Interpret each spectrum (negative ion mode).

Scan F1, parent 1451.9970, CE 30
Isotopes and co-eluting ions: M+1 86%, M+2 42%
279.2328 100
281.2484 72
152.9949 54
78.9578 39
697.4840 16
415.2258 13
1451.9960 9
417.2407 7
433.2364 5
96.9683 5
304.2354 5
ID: Ion formula probably C81H145O17P2-. Confidence 0.66. RT 8.9 min.
Peaks:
- 152.9949 C3H6O5P-
- 279.2328 C18H31O2-
- 281.2484 C18H33O2-
- 417.2407 C21H38O6P-
- 1451.9960 C81H145O17P2- precursor

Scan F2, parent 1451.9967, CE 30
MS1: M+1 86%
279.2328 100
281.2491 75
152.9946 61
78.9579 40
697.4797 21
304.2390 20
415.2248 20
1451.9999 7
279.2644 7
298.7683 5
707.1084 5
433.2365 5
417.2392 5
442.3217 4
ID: Ion formula probably C81H145O17P2-. Confidence 0.66. RT 8.9 min.
Peaks:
- 279.2328 C18H31O2-
- 281.2491 C18H33O2-
- 415.2248 C21H36O6P-
- 417.2392 C21H38O6P-
- 1451.9999 C81H145O17P2- precursor

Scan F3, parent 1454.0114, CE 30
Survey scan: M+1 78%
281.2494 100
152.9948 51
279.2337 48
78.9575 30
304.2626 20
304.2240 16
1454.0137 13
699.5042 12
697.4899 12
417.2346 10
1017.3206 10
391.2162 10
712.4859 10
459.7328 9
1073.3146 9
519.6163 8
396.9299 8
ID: Likely formula C81H148O17P2 ([M-H]-, ion C81H147O17P2-). Likely class: Glycerophospholipids. Confidence 0.75. RT 9.1 min.
Peaks:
- 279.2337 C18H31O2-
- 281.2494 C18H33O2-
- 391.2162 C19H37O4P2-
- 1454.0137 C81H147O17P2- precursor

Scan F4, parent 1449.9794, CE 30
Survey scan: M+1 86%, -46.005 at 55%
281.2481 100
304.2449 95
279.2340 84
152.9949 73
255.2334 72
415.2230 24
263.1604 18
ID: Ion formula probably C81H143O17P2-. A better scan would help confirm this. Confidence 0.73. RT 9.1 min.
Peaks:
- 152.9949 C3H6O5P-
- 255.2334 C16H31O2-
- 279.2340 C18H31O2-
- 281.2481 C18H33O2-

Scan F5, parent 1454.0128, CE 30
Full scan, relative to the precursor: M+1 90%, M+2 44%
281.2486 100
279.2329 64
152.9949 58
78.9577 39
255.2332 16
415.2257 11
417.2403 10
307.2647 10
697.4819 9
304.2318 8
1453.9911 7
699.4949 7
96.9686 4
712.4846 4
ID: Likely formula C81H148O17P2 ([M-H]-, ion C81H147O17P2-). Likely class: Glycerophospholipids. A better scan would help confirm this. Confidence 0.72. RT 9.1 min.
Peaks:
- 152.9949 C3H6O5P-
- 255.2332 C16H31O2-
- 279.2329 C18H31O2-
- 281.2486 C18H33O2-
- 307.2647 C20H35O2-
- 415.2257 C21H36O6P-
- 417.2403 C21H38O6P-

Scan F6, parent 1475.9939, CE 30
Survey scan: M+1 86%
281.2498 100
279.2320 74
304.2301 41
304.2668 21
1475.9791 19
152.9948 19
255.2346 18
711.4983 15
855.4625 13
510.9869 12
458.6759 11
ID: Likely formula C81H148O17P2 ([M+Na-2H]-, ion C81H146NaO17P2-). Likely class: Glycerophospholipids. Another ion of the same compound would help confirm this. Confidence 0.72. RT 9.2 min.
Peaks:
- 279.2320 C18H31O2-
- 281.2498 C18H33O2-
- 1475.9791 C81H146NaO17P2- precursor

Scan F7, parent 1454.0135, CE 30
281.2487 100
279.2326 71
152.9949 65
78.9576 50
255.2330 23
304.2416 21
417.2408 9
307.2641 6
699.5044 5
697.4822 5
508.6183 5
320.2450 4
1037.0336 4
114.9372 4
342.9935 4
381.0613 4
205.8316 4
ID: Likely formula C81H148O17P2 ([M-H]-, ion C81H147O17P2-). Likely class: Glycerophospholipids. Confidence 0.76. RT 9.2 min.
Peaks:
- 152.9949 C3H6O5P-
- 255.2330 C16H31O2-
- 279.2326 C18H31O2-
- 281.2487 C18H33O2-
- 304.2416 C20H32O2-•
- 307.2641 C20H35O2-
- 417.2408 C21H38O6P-

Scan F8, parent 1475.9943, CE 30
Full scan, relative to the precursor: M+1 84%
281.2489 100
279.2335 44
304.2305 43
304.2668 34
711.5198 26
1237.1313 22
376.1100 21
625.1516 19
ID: Likely formula C81H148O17P2 ([M+Na-2H]-, ion C81H146NaO17P2-). Likely class: Glycerophospholipids. Another ion of the same compound would help confirm this. Confidence 0.72. RT 9.2 min.
Peaks:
- 279.2335 C18H31O2-
- 281.2489 C18H33O2-
- 376.1100 C26H16O3-•

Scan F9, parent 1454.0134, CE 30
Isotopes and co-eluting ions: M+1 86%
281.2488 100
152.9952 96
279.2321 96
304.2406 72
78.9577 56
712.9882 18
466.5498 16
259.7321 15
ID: Likely formula C81H148O17P2 ([M-H]-, ion C81H147O17P2-). Likely class: Glycerophospholipids. Confidence 0.74. RT 9.2 min.
Peaks:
- 152.9952 C3H6O5P-
- 279.2321 C18H31O2-
- 281.2488 C18H33O2-
- 304.2406 C20H32O2-•

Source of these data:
Organism: Homo sapiens
MS platform: Thermo Q Exactive HF hybrid Orbitrap
Sample: genotype: wild type; method: reversed phase C18, negative mode; treatment: fatty acid supplementation; mass range: highmz; time: 12 days; material: iPSC-derived cardiomyocytes
Project: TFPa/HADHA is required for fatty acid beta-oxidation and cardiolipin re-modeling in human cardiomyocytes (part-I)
